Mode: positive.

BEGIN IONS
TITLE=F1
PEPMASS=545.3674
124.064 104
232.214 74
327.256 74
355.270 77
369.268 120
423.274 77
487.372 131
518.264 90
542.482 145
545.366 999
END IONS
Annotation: Best ion formula, uncertain: C27H54NaO9+. Another ion of the same compound would help confirm this. Eluted at 420 s.

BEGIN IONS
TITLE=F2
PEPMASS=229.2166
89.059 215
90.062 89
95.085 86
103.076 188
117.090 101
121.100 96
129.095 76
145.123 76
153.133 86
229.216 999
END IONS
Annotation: C14H29O2+; most likely C14H28O2 as [M+H]+. No structure assigned. Eluted at 423 s.

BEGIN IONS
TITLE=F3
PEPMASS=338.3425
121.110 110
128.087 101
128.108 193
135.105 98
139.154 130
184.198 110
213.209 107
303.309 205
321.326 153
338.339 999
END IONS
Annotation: The ion is C22H44NO+. A better scan would help confirm this. Eluted at 431 s.

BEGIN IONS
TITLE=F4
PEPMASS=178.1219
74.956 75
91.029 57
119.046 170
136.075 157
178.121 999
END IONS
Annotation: Mass differences fit C3H6 to 136.075. C11H16NO+; most likely C11H15NO as [M+H]+. No structure assigned. Eluted at 432 s.

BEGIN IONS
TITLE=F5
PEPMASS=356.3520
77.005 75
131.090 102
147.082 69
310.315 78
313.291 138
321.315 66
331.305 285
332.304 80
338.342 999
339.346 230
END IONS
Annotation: Mass differences fit H2O to 338.342. C22H46NO2+; most likely C22H45NO2 as [M+H]+. No structure assigned. Eluted at 432 s.

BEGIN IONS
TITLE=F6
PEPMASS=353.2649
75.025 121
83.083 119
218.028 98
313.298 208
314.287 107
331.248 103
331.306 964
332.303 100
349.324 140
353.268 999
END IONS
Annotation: Best ion formula, uncertain: C19H38NaO4+. Another ion of the same compound would help confirm this. Much of the strong signal is not assigned to this ion. Eluted at 434 s.

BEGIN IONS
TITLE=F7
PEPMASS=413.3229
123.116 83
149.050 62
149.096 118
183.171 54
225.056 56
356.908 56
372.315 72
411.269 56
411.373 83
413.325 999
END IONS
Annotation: Best ion formula, uncertain: C24H45O5+. A better scan would help confirm this. Eluted at 438 s.

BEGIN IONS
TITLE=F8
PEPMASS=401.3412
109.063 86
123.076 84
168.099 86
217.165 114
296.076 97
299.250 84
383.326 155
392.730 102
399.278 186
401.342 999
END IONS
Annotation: Best ion formula, uncertain: C27H45O2+. Eluted at 447 s.

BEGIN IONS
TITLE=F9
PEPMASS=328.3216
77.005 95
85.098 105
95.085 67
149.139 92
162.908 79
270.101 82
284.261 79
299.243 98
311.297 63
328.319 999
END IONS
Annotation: The ion is C20H42NO2+. Eluted at 449 s.

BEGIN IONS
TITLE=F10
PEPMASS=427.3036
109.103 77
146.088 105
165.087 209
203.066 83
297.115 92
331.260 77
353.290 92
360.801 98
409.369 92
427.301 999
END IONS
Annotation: Formula: undetermined. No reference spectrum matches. Eluted at 450 s.

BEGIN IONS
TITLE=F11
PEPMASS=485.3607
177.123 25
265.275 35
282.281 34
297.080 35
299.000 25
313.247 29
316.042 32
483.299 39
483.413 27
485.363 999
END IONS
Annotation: Best ion formula, uncertain: C31H49O4+. A better scan would help confirm this. Eluted at 451 s.

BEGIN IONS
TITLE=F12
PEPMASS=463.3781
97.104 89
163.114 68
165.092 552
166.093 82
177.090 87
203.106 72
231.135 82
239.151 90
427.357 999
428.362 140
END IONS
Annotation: Mass differences fit 2 H2O to 427.357. Best ion formula, uncertain: C29H51O4+. A better scan would help confirm this. Eluted at 451 s.

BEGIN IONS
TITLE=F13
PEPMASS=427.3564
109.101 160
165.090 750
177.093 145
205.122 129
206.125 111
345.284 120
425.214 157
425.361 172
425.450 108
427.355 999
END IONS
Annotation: C29H47O2+; most likely C29H46O2 as [M+H]+. No structure assigned. Eluted at 452 s.

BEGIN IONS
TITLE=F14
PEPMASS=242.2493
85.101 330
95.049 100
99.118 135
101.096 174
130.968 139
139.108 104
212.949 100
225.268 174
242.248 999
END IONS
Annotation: The ion is C15H32NO+. A better scan would help confirm this. Eluted at 453 s.

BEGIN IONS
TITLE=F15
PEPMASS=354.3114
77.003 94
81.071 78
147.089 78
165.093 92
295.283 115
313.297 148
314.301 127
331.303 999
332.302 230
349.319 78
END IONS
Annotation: Best ion formula, uncertain: C23H41NNa+. Another ion of the same compound would help confirm this. Much of the strong signal is not assigned to this ion. Eluted at 455 s.

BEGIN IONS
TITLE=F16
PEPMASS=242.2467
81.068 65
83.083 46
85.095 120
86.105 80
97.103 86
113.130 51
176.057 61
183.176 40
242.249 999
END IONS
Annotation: Best ion formula, uncertain: C15H32NO+. A better scan would help confirm this. Eluted at 455 s.

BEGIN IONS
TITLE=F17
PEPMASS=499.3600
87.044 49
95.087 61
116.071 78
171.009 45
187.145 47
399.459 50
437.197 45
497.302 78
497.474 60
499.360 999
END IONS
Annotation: The ion is C26H52NaO7+. Another ion of the same compound would help confirm this. Eluted at 459 s.

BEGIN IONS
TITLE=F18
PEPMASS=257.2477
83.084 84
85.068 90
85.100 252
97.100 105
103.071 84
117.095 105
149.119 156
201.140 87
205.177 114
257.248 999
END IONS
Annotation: C16H33O2+; most likely C16H32O2 as [M+H]+. No structure assigned. Eluted at 460 s.

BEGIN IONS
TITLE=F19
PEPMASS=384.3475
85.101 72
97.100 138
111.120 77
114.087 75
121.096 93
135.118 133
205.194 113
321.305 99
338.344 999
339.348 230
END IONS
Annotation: The ion is C23H46NO3+. Eluted at 465 s.

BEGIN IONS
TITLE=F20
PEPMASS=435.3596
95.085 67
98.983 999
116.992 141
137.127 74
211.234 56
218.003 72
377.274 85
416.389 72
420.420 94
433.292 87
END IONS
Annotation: [M+H]+ of C24H51O4P; a weak lead is Tris(2-ethylhexyl)phosphate, CCCCC(CC)COP(=O)(OCC(CC)CCCC)OCC(CC)CCCC or something close to it. Likely class: Organic phosphoric acids and derivatives. A better scan would help confirm this. Eluted at 467 s.
Candidates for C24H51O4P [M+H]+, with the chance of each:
- 0.31 Tris(2-ethylhexyl)phosphate, CCCCC(CC)COP(=O)(OCC(CC)CCCC)OCC(CC)CCCC
- 0.05 didodecyl hydrogen phosphate, CCCCCCCCCCCCOP(=O)(O)OCCCCCCCCCCCC
- 0.04 trioctyl phosphate, CCCCCCCCOP(=O)(OCCCCCCCC)OCCCCCCCC
- 0.60 none of these

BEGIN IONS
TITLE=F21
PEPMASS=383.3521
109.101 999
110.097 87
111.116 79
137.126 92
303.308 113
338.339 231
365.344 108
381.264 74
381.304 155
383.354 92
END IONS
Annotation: Best ion formula, uncertain: C24H47O3+. Eluted at 472 s.
Candidates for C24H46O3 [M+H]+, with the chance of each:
- 0.06 4-(oxolan-2-yl)butan-2-yl hexadecanoate, CCCCCCCCCCCCCCCC(=O)OC(C)CCC1CCCO1
- 0.05 3-ethyl-4-[(2S)-2-hydroxynonadecyl]oxetan-2-one, CCCCCCCCCCCCCCCCCC(O)CC1OC(=O)C1CC
- 0.03 CCCCCCCCCCCCCCCC(=O)OC(C)C1CCC(O)CC1 (in silico)
- 0.86 none of these

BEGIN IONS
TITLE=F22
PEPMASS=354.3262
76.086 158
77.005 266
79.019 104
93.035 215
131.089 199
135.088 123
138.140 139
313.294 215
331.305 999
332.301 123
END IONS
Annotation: Small ions: 76.086 C2H10N3+. Formula: undetermined. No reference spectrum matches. Eluted at 476 s.

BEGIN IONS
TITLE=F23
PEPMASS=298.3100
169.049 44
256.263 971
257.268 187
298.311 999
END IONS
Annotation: Mass differences fit C3H6 to 256.263. C19H40NO+; most likely C19H39NO as [M+H]+. No structure assigned. Likely class: Fatty Acyls. A better scan would help confirm this. Eluted at 479 s.
Candidates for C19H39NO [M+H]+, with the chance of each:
- 0.20 Hexadecanoic acid propylamide, CCCCCCCCCCCCCCCC(=O)NCCC
- 0.10 N,N-dimethylheptadecanamide, CCCCCCCCCCCCCCCCC(=O)N(C)C
- 0.70 none of these

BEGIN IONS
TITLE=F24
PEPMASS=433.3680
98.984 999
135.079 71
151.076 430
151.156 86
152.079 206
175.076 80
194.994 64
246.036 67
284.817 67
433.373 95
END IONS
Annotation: Best ion formula, uncertain: C28H49O3+. A better scan would help confirm this. Much of the strong signal is not assigned to this ion. Eluted at 479 s.

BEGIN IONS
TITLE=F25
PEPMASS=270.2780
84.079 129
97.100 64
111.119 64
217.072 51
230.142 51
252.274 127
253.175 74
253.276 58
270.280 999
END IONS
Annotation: Best ion formula, uncertain: C17H36NO+. Eluted at 486 s.

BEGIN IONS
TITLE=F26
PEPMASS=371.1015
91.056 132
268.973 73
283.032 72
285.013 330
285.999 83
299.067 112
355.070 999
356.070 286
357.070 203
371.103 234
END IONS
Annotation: Likely siloxane background ion. Eluted at 491 s.

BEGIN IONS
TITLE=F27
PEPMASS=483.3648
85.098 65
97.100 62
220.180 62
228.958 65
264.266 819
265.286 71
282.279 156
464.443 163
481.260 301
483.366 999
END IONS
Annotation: Best ion formula, uncertain: C26H52NaO6+. A better scan would help confirm this. Much of the strong signal is not assigned to this ion. Eluted at 493 s.

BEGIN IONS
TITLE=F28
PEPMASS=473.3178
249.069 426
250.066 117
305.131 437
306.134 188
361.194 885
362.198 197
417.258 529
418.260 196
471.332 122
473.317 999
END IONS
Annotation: C29H46O3P+; most likely C29H45O3P as [M+H]+. No structure assigned. Eluted at 504 s.

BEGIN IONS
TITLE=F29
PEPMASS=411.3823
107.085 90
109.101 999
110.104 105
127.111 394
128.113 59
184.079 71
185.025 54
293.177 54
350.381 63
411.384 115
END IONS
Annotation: C26H51O3+; most likely C26H50O3 as [M+H]+. No structure assigned. A better scan would help confirm this. Eluted at 504 s.

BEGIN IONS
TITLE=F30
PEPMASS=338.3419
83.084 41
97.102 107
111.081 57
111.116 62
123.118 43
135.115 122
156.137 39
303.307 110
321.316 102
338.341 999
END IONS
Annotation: Mass differences fit NH3 to 321.316. The ion is C22H44NO+. Eluted at 505 s.

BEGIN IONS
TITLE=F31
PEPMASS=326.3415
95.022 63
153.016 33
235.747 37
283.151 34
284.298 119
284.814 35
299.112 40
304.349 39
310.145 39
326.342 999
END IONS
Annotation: Best ion formula, uncertain: C21H44NO+. A better scan would help confirm this. Eluted at 509 s.

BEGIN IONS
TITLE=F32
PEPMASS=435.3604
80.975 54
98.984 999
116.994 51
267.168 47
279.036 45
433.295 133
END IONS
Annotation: [M+H]+ of C24H51O4P; a weak lead is Tris(2-ethylhexyl)phosphate, CCCCC(CC)COP(=O)(OCC(CC)CCCC)OCC(CC)CCCC or something close to it. A better scan would help confirm this. Eluted at 511 s.
Candidates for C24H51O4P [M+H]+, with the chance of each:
- 0.27 Tris(2-ethylhexyl)phosphate, CCCCC(CC)COP(=O)(OCC(CC)CCCC)OCC(CC)CCCC
- 0.04 trioctyl phosphate, CCCCCCCCOP(=O)(OCCCCCCCC)OCCCCCCCC
- 0.03 didodecyl hydrogen phosphate, CCCCCCCCCCCCOP(=O)(O)OCCCCCCCCCCCC
- 0.66 none of these

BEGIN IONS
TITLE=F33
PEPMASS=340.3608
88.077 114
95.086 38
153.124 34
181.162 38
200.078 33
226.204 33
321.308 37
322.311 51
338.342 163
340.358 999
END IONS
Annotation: Formula: undetermined. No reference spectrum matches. Eluted at 518 s.

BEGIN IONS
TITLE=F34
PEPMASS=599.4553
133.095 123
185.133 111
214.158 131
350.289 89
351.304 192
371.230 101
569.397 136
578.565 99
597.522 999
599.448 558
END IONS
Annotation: Best ion formula, uncertain: C34H63O8+. A better scan would help confirm this. Much of the strong signal is not assigned to this ion. Eluted at 522 s.

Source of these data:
Organism: Homo sapiens
Instrument: maXis
Study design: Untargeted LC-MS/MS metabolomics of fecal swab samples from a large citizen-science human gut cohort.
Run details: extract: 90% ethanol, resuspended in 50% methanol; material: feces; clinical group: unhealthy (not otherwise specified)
Data set: AmericanGut3K dataset
Repository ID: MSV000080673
